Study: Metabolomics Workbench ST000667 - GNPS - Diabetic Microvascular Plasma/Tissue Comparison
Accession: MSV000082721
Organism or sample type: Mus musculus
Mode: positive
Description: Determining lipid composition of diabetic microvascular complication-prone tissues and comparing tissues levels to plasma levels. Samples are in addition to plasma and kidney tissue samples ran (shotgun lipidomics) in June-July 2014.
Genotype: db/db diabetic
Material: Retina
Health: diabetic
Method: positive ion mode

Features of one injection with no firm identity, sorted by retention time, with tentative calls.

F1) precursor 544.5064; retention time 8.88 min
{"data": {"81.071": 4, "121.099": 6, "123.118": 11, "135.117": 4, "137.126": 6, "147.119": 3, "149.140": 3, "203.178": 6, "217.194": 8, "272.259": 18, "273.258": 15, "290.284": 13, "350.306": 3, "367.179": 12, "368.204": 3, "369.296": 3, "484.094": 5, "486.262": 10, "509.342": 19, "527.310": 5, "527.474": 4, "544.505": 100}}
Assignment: Fragments with one fitting formula: 149.140 C5H17N4O+, 135.117 C10H15+, 123.118 C9H15+. No confident formula. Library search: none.

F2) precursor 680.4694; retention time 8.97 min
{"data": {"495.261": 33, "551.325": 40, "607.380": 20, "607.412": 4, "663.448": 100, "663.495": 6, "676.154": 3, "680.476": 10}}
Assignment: Precursor loses NH3 to 663.448. Tentative formulas, best first: C38H66NO9+ 0.25. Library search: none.

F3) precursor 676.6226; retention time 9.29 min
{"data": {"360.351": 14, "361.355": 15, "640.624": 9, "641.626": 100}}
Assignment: Likely inorganic or metal-containing ion.

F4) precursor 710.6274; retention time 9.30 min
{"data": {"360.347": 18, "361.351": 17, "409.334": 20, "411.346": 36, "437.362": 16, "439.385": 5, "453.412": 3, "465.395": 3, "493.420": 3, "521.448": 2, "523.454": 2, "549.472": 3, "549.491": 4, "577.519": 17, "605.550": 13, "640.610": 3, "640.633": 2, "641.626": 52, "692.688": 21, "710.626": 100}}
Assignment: Best ion formula, uncertain: C43H84NO6+. Likely class: Glycerolipids.
Assigned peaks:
360.347 C21H46NO3+
409.334 C25H45O4+
411.346 C25H47O4+
437.362 C27H49O4+
465.395 C29H53O4+
549.491 C35H65O4+
577.519 C37H69O4+
605.550 C39H73O4+
710.626 C43H84NO6+ (precursor)

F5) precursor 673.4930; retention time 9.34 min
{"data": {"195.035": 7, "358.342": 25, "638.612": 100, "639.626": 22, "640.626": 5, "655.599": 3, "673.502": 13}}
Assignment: Likely inorganic or metal-containing ion.

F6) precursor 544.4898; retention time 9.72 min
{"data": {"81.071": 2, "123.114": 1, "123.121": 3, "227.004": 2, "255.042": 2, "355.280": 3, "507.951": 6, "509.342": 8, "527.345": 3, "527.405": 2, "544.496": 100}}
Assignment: Best ion formula, uncertain: C32H66NO5+.

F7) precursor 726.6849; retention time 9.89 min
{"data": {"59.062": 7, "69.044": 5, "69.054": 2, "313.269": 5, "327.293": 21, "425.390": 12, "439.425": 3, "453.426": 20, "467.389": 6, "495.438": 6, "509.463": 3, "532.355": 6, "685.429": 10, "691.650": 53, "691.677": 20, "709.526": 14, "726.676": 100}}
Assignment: Precursor loses H2O + NH3 to 691.650. Fragments with one fitting formula: 69.044 C3H5N2+. No confident formula. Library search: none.

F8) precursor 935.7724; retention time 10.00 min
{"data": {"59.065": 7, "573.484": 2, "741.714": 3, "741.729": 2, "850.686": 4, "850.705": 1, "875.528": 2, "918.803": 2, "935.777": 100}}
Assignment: Best ion formula, uncertain: C59H103N2O6+. This ion alone may not settle the call.
Assigned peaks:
850.686 C54H92NO6+
850.705 C58H92NO3+
935.777 C59H103N2O6+ (precursor)

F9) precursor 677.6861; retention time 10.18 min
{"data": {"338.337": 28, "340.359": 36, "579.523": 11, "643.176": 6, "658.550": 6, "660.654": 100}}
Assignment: Tentative formulas, best first: C44H89N2O2+ 0.16. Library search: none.

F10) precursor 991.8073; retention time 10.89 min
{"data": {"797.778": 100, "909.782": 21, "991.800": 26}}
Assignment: Best ion formula, uncertain: C62H112KO6+.
Assigned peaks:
797.778 C54H101O3+
909.782 C61H106KO2+
991.800 C62H112KO6+ (precursor)

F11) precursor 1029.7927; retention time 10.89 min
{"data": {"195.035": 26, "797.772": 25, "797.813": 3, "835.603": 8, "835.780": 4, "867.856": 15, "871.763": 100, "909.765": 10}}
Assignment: A weak lead: PE 56:8, C61H106NO8P, [M+NH4]+.

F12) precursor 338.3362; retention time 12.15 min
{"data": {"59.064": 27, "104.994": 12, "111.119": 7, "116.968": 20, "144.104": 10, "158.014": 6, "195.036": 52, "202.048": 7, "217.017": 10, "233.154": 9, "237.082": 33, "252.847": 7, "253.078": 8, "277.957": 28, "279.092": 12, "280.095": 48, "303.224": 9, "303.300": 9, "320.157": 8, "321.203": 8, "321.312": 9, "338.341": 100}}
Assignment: Precursor loses NH3 to 321.312, H2O + NH3 to 303.300. No confident formula. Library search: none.

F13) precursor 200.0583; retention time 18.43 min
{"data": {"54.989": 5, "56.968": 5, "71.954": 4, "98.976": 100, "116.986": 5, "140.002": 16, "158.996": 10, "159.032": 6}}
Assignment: Reads as calcium adduct ion (CaC7H14NO3+).
